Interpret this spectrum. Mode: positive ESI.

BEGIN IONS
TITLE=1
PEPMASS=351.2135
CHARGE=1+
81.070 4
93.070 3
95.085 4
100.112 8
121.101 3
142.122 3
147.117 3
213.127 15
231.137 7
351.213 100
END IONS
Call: C18H32NaO5+; most likely C18H32O5 as [M+Na]+. No structure assigned. A better scan would help confirm this. It comes off at 286 s.
Peaks: m/z 81.070 C6H9+ | m/z 93.070 C7H9+ | m/z 95.085 C7H11+ | m/z 121.101 C9H13+ | m/z 147.117 C11H15+ | m/z 213.127 C15H17O+ | m/z 231.137 C15H19O2+ | m/z 351.213 C18H32NaO5+ (precursor)

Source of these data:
Species: Alternaria
Mass spectrometer: Q Exactive
Study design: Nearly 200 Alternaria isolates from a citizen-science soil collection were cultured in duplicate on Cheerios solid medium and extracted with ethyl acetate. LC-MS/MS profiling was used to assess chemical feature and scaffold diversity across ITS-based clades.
Time: 3 weeks
Extract: ethyl acetate
Material: fungal culture extract
Method: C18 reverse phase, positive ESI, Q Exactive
Study: Chemical and Genetic Fungal Diversity
